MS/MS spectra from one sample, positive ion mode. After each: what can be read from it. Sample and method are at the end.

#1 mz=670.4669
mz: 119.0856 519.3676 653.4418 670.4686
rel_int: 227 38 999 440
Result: C40H64NO7+; most likely C40H60O7 as [M+NH4]+. No structure assigned. Confidence 0.79. It comes off at 327 s.
Candidates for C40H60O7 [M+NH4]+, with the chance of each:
- CCCCCCCCCCCCCCCCCC(=O)OCC(O)C1OC(c2ccc(C)cc2)OC2COC(c3ccc(C)cc3)OC21 0.30
- CCCCCCCCCCCCCCCCCC(=O)OCC(O)C1OC(c2ccc(C)c(C)c2)OC2COC(c3ccccc3)OC21 (in silico) 0.03
- CCCCCCCCCCCCCCCC(=O)OCC(O)C1OC(c2ccc(CC)cc2)OC2COC(c3ccc(CC)cc3)OC21 (in silico) 0.03
- other 0.64

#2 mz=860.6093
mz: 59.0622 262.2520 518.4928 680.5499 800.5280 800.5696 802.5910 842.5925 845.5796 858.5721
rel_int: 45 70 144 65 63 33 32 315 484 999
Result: Ion formula probably C46H86NO13+. It comes off at 319 s.

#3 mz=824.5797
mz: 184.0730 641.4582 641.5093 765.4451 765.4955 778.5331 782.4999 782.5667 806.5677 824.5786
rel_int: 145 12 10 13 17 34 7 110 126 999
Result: C46H83NO9P+; most likely C46H82NO9P as [M+H]+. No structure assigned. Confidence 0.84. It comes off at 322 s.

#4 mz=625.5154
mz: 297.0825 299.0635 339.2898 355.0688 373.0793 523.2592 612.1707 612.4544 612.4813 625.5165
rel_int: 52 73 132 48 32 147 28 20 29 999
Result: Likely siloxane background ion. Confidence 0.95. It comes off at 321 s.

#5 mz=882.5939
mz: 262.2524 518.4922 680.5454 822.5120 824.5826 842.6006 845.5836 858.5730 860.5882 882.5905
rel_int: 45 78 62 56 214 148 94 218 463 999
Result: Ion formula probably C46H85NNaO13+. Another ion of the same compound would help confirm this. It comes off at 320 s.

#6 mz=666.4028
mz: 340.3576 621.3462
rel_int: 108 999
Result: Ranked ion formulas (unconfirmed): C39H56NO8+ 0.09. Losses from the precursor: C2H7N to 621.3462. It comes off at 324 s.

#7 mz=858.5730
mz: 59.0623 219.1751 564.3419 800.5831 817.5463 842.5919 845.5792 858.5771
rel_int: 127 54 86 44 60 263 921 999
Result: Ion formula probably C50H76N5O7+. Another ion of the same compound would help confirm this. Much of the strong signal is not assigned to this ion. It comes off at 319 s.

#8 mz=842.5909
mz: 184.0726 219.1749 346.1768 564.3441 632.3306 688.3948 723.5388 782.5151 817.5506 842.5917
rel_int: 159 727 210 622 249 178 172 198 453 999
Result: Ion formula probably C46H85NO10P+. This scan alone may not settle the call. Confidence 0.70. It comes off at 319 s.

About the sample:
Organism or sample type: Mus musculus
Treatment: maternal Western diet plus BPA
Material: plasma
Time: 10 months
Project: Metabolomics Workbench ST000670 - GNPS - Exposure to high fat diets and bisphenol
